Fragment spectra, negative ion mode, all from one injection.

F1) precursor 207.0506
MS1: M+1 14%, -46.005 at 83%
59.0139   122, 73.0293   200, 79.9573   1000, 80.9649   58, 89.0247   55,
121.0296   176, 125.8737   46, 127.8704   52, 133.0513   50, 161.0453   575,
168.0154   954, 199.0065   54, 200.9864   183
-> Composition C7H11O7-; not identified further. Some main peaks are unassigned, so the spectrum may be mixed. RT 5.0 min. Energy setting: 30.

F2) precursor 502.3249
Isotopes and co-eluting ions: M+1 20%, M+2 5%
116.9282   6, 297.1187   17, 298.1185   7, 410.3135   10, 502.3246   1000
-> Tentative composition C30H45O6-. The selected precursor is its M+1 isotope peak. RT 5.0 min. Energy setting: 30.

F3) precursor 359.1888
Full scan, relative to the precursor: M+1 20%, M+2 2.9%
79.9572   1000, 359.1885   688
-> Tentative composition C18H31O5S-. Confidence 0.67. RT 5.0 min. Energy setting: 30.
Candidates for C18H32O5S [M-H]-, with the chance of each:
- 18% 12-sulfooctadeca-9,12-dienoic acid, CCCCCC=C(CC=CCCCCCCCC(=O)O)S(=O)(=O)O
- 5% 2-sulfooctadeca-9,12-dienoic acid, CCCCCC=CCC=CCCCCCCC(C(=O)O)S(=O)(=O)O
- 77% something else

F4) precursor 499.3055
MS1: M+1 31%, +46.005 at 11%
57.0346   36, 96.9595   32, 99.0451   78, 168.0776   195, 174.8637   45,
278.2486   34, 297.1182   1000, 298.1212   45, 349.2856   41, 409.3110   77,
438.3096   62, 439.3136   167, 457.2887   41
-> Composition C30H43O6-; not identified further. This scan alone may not settle the call. Some main peaks are unassigned, so the spectrum may be mixed. RT 5.0 min. Energy setting: 30.

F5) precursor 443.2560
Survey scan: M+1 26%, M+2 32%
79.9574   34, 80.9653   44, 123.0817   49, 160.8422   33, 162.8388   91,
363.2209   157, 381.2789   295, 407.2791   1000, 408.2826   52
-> Tentatively cholic acid, CC(CCC(=O)O)C1CCC2C3C(O)CC4CC(O)CCC4(C)C3CC(O)C12C (C24H40O5, [M+Cl]-). Class: Steroids and steroid derivatives. Confidence 0.59. RT 5.0 min. Energy setting: 30.
Candidates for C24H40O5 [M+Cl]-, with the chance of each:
- 59% cholic acid, CC(CCC(=O)O)C1CCC2C3C(O)CC4CC(O)CCC4(C)C3CC(O)C12C
- 7% 3alpha,11beta,12beta-Trihydroxy-5beta-cholan-24-oic Acid, CC(CCC(=O)O)C1CCC2C3CCC4CC(O)CCC4(C)C3C(O)C(O)C12C
- 7% Muricholic acid, CC(CCC(=O)O)C1CCC2C3C(O)C(O)C4CC(O)CCC4(C)C3CCC12C
- 5% 1,3,12-Trihydroxycholan-24-oic acid, CC(CCC(=O)O)C1CCC2C3CCC4CC(O)CC(O)C4(C)C3CC(O)C12C
- 4% CC(CCC(=O)O)C1CCC2C3C(O)CC4CC(O)CCC4(C)C3C(O)CC12C
- 18% something else
Annotated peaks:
- 407.2791: C24H39O5- (HCl lost)
- 123.0817: C8H11O-

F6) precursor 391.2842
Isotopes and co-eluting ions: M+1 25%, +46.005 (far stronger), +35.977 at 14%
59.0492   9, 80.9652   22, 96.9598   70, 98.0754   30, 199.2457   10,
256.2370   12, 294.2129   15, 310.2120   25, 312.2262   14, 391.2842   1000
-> Composition C24H39O4-; not identified further. This ion alone may not settle the call. RT 5.0 min. Energy setting: 30.

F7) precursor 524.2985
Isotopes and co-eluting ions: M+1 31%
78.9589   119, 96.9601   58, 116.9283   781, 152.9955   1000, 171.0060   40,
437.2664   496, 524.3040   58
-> A weak lead: LPS 18:0, C24H48NO9P, [M-H]-. Confidence 0.62. RT 4.9 min. Energy setting: 30.
Annotated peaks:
- 524.3040: C24H47NO9P- precursor
- 437.2664: C21H42O7P- (C3H5NO2 lost)
- 152.9955: C3H6O5P-
- 78.9589: O3P-

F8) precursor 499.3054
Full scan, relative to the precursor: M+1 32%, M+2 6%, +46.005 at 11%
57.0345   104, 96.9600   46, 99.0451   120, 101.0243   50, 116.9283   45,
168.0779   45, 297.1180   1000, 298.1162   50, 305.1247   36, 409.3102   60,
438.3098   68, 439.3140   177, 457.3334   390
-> Composition C30H43O6-; not identified further. This scan alone may not settle the call. Some main peaks are unassigned, so the spectrum may be mixed. RT 5.1 min. Energy setting: 30.

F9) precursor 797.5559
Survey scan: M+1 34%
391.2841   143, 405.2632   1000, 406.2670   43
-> Tentative composition C48H77O9-. Confidence 0.54. RT 5.0 min. Energy setting: 30.
Annotated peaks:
- 405.2632: C24H37O5-
- 391.2841: C24H39O4-

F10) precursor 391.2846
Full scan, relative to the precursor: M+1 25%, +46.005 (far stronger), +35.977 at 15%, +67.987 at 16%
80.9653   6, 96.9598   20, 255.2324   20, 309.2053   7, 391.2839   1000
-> Composition C24H39O4-; not identified further. This scan alone may not settle the call. RT 5.0 min. Energy setting: 30.

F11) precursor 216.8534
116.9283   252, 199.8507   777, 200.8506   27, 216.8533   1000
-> Reads as inorganic or metal-containing ion. Confidence 0.80. RT 5.0 min. Energy setting: 30.

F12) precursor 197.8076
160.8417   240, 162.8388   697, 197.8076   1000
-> Reads as inorganic or metal-containing ion. Confidence 0.65. RT 5.0 min. Energy setting: 30.

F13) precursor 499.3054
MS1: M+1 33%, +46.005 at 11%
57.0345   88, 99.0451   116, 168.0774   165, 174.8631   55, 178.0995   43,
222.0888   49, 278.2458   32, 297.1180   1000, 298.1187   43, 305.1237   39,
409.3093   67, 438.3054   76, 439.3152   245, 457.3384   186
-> Composition C30H43O6-; not identified further. This scan alone may not settle the call. Some main peaks are unassigned, so the spectrum may be mixed. RT 5.1 min. Energy setting: 30.

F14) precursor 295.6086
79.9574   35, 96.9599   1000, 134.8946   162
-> Reads as inorganic or metal-containing ion. Confidence 0.80. RT 5.0 min. Energy setting: 30.

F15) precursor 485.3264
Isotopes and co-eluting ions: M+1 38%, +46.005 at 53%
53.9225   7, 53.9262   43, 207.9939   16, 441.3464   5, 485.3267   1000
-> Tentative composition C30H45O5-. This ion alone may not settle the call. RT 5.1 min. Energy setting: 30.

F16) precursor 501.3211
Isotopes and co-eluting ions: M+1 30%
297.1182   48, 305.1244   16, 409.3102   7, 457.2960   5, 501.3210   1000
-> Tentative composition C30H45O6-. RT 5.0 min. Energy setting: 30.

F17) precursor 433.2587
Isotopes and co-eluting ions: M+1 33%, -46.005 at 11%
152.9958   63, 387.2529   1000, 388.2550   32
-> Tentative composition C25H37O6-. Class: Steroids and steroid derivatives. Confidence 0.90. RT 5.0 min. Energy setting: 30.
Annotated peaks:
- 387.2529: C24H35O4- (CH2O2 lost)

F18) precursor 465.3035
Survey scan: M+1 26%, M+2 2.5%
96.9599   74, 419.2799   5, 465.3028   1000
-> Likely cholesterol sulfate, CC(C)CCCC(C)C1CCC2C3CC=C4CC(OS(=O)(=O)O)CCC4(C)C3CCC12C or a close isomer (C27H46O4S, [M-H]-). Class: Steroids and steroid derivatives. This scan alone may not settle the call. Confidence 0.75. RT 5.0 min. Energy setting: 30.
Candidates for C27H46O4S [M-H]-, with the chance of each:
- 45% cholesterol sulfate, CC(C)CCCC(C)C1CCC2C3CC=C4CC(OS(=O)(=O)O)CCC4(C)C3CCC12C
- 10% CC(CCC(C)(C)C)C1CCC2C3CC=C4CC(OS(=O)(=O)O)CCC4(C)C3CCC12C
- 3% CC(C)CCCC(C)C1CC2C3CC=C4CC(OS(=O)(=O)O)CCC4(C)C3CCC2(C)C1
- 42% something else
Annotated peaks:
- 465.3028: C27H45O4S- precursor
- 96.9599: HO4S-

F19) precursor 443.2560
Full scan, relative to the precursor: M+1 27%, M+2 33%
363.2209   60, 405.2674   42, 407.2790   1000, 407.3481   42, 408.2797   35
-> Tentatively cholic acid, CC(CCC(=O)O)C1CCC2C3C(O)CC4CC(O)CCC4(C)C3CC(O)C12C (C24H40O5, [M+Cl]-). Class: Steroids and steroid derivatives. Confidence 0.61. RT 5.0 min. Energy setting: 30.
Candidates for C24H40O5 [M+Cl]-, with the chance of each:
- 61% cholic acid, CC(CCC(=O)O)C1CCC2C3C(O)CC4CC(O)CCC4(C)C3CC(O)C12C
- 7% 3alpha,11beta,12beta-Trihydroxy-5beta-cholan-24-oic Acid, CC(CCC(=O)O)C1CCC2C3CCC4CC(O)CCC4(C)C3C(O)C(O)C12C
- 7% Muricholic acid, CC(CCC(=O)O)C1CCC2C3C(O)C(O)C4CC(O)CCC4(C)C3CCC12C
- 5% 1,3,12-Trihydroxycholan-24-oic acid, CC(CCC(=O)O)C1CCC2C3CCC4CC(O)CC(O)C4(C)C3CC(O)C12C
- 4% CC(CCC(=O)O)C1CCC2C3C(O)CC4CC(O)CCC4(C)C3C(O)CC12C
- 16% something else
Annotated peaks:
- 407.2790: C24H39O5- (HCl lost)

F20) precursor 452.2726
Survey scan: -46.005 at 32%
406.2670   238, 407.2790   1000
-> Composition C25H39O7-; not identified further. Class: Steroids and steroid derivatives. The selected precursor is its M+1 isotope peak. Confidence 0.98. RT 5.0 min. Energy setting: 30.

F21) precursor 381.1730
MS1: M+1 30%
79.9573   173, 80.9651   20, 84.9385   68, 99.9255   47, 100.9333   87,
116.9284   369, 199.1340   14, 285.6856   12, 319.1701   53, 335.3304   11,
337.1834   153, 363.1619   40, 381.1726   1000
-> Reads as chromium adduct ion (CrC18H33O5-). Confidence 0.50. RT 5.0 min. Energy setting: 30.

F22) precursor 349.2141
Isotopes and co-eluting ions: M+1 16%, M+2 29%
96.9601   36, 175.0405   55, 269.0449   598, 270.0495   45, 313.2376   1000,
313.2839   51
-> Likely formula C18H34O4 ([M+Cl]-, ion C18H34ClO4-). Confidence 0.79. RT 5.0 min. Energy setting: 30.
Candidates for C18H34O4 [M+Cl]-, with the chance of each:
- 10% 9-hydroxy-9-(5-pentyloxolan-2-yl)nonanoic acid, CCCCCC1CCC(C(O)CCCCCCCC(=O)O)O1
- 90% something else
Annotated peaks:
- 313.2376: C18H33O4- (HCl lost)

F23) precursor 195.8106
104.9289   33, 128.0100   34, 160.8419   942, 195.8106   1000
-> Reads as inorganic or metal-containing ion. This scan alone may not settle the call. Confidence 0.66. RT 5.0 min. Energy setting: 30.

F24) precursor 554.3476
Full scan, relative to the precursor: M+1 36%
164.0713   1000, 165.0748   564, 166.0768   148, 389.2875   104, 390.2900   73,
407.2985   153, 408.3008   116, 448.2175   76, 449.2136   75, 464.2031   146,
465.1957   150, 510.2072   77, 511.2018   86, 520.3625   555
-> Composition C33H48NO6-; not identified further. Some main peaks are unassigned, so the spectrum may be mixed. RT 5.1 min. Energy setting: 30.

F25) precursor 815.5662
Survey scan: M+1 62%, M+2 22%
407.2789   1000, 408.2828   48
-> Tentative composition C48H79O10-. Class: Steroids and steroid derivatives. Confidence 0.89. RT 5.0 min. Energy setting: 30.
Annotated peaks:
- 407.2789: C24H39O5-

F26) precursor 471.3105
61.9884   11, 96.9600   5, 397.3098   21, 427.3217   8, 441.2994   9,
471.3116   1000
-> Tentative composition C29H43O5-. Confidence 0.89. The spectrum may be mixed. RT 5.0 min. Energy setting: 30.
Annotated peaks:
- 471.3116: C29H43O5- precursor
- 441.2994: C28H41O4- (CH2O lost)
- 427.3217: C28H43O3- (CO2 lost)
- 397.3098: C27H41O2- (C2H2O3 lost)

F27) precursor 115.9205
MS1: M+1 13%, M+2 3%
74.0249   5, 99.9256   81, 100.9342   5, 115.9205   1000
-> Reads as inorganic or metal-containing ion. This scan alone may not settle the call. Confidence 0.78. RT 5.0 min. Energy setting: 30.

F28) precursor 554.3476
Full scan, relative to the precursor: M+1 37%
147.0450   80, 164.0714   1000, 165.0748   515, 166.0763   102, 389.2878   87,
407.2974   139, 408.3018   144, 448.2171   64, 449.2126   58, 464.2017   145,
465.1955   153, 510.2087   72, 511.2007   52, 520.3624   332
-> Composition C33H48NO6-; not identified further. RT 5.1 min. Energy setting: 30.

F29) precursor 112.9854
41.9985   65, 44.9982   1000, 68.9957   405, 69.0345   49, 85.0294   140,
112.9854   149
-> Composition C2F3O2-; not identified further. Some main peaks are unassigned, so the spectrum may be mixed. RT 5.0 min. Energy setting: 30.

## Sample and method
Species: Mus musculus
Acquired on: Thermo Orbitrap Exploris 120
Study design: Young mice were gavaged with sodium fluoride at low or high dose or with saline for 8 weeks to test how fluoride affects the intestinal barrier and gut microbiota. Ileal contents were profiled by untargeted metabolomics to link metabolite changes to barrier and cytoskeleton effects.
Time: 8 weeks
Treatment: sodium fluoride (gavage)
Dose: 24 mg/kg
Material: ileal contents
Strain: C57BL/6J
Extract: 80% methanol-water
Data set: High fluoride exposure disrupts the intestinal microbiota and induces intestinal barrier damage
